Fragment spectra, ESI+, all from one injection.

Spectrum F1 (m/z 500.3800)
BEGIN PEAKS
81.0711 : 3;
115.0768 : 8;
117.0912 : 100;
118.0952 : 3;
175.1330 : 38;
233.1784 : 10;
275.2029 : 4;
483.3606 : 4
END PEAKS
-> [M+NH4]+ of C24H50O9, probably PPG (8), CC(O)COC(C)COC(C)COC(C)COC(C)COC(C)COC(C)COC(C)CO. Likely class: Organooxygen compounds. A better scan would help confirm this. (p = 0.74). Observed at 3.9 min.
Ranked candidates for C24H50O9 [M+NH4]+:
PPG (8), CC(O)COC(C)COC(C)COC(C)COC(C)COC(C)COC(C)COC(C)CO, p=74%
something else, p=26%
Peak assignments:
m/z 117.0912 C6H13O2+
m/z 175.1330 C9H19O3+
m/z 233.1784 C15H23NO+•

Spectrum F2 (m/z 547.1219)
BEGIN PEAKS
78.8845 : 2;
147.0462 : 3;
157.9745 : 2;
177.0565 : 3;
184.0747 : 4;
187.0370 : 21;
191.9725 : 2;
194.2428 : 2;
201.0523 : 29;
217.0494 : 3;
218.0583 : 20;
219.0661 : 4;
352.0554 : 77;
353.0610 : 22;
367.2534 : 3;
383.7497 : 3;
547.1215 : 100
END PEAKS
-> C27H24NaO11+; most likely C27H24O11 as [M+Na]+. No structure assigned. A better scan would help confirm this. (p = 0.90). Observed at 4.0 min.
Peak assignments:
m/z 187.0370 C9H8NaO3+
m/z 201.0523 C10H10NaO3+
m/z 217.0494 C12H9O4+
m/z 218.0583 C12H10O4+•
m/z 219.0661 C12H11O4+
m/z 352.0554 C17H13NaO7+•
m/z 547.1215 C27H24NaO11+ precursor

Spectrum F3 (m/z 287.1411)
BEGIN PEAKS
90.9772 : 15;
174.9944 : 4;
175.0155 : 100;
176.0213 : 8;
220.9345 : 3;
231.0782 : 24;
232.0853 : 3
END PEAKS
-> Ion formula probably C14H24O4P+. (p = 0.64). Observed at 4.0 min.
Ranked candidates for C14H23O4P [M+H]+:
dibutyl phenyl phosphate, CCCCOP(=O)(OCCCC)Oc1ccccc1, p=38%
something else, p=62%
Peak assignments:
m/z 175.0155 C6H8O4P+
m/z 231.0782 C10H16O4P+ (C4H8 lost)

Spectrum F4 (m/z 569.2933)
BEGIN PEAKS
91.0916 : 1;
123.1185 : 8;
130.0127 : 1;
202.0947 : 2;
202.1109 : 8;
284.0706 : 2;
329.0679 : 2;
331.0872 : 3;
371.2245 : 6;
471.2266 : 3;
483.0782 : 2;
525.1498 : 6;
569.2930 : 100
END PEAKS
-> Composition C27H46NaO11+; not identified further. This ion alone may not settle the call. Observed at 4.0 min.

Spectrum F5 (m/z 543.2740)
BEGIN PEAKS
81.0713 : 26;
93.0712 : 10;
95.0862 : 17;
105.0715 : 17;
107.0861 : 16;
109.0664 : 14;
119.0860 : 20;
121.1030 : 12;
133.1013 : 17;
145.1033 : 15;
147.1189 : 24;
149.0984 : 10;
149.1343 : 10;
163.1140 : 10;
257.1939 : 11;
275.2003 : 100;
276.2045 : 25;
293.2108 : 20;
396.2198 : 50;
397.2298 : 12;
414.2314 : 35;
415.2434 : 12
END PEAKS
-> Mass differences fit C5H7NO3 to 414.2314. Small ions: 133.1013 C10H13+, 119.0860 C9H11+, 107.0861 C8H11+, 95.0862 C7H11+. Observed at 4.0 min.

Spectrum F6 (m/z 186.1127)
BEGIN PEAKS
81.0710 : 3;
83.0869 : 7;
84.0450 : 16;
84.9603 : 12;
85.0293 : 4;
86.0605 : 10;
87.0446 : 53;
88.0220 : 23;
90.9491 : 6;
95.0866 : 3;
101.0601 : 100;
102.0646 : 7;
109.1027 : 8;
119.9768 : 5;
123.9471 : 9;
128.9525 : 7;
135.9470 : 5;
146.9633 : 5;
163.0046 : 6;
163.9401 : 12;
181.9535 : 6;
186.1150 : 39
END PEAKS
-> Ion formula probably C9H16NO3+. (p = 0.78). Observed at 3.9 min.
Peak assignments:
m/z 84.0450 C4H6NO+
m/z 86.0605 C4H8NO+
m/z 87.0446 C4H7O2+ (C5H9NO lost)
m/z 101.0601 C5H9O2+ (C4H7NO lost)
m/z 186.1150 C9H16NO3+ precursor

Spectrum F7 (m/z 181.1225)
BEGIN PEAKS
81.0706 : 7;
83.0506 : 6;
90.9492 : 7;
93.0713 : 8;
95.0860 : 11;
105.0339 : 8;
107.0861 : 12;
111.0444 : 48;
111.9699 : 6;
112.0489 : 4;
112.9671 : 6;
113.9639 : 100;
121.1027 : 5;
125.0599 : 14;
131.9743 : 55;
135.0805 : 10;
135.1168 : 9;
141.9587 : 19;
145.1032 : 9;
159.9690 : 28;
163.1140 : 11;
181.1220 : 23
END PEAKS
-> Composition C11H17O2+; not identified further. A better scan would help confirm this. Much of the strong signal is not assigned to this ion. Observed at 4.0 min.

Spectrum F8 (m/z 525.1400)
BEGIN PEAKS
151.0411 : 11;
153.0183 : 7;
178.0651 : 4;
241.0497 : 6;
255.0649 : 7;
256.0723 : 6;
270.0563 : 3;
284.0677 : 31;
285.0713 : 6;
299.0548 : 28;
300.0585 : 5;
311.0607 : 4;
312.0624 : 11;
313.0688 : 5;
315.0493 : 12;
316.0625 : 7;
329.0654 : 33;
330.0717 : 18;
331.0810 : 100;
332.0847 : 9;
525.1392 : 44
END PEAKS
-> C27H25O11+; most likely C27H24O11 as [M+H]+. No structure assigned. (p = 0.81). Observed at 4.0 min.
Ranked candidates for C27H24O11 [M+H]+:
COc1cc(C(=O)C(CO)Oc2c(OC)cc(-c3cc(=O)c4c(O)cc(O)cc4o3)cc2OC)ccc1O (in silico), p=20%
something else, p=80%
Peak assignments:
m/z 153.0183 C7H5O4+
m/z 241.0497 C14H9O4+
m/z 255.0649 C15H11O4+
m/z 284.0677 C16H12O5+•
m/z 299.0548 C16H11O6+
m/z 311.0607 C10H15O11+
m/z 312.0624 C17H12O6+•
m/z 315.0493 C16H11O7+
m/z 329.0654 C17H13O7+
m/z 331.0810 C17H15O7+
m/z 525.1392 C27H25O11+ precursor

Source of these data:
Organism: Zea mays
Acquired on: Q-Exactive
Study design: Untargeted LC-MS/MS metabolomics of maize plants, with healthy and infected groups and a set of tissue-type samples. The design appears to compare healthy with infected plants.
Sample metadata: method: Q-Exactive LC-MS/MS; health: infected
Title: 3D-Maize I
Keywords: Maize, Metabolomics, LC-MS/MS
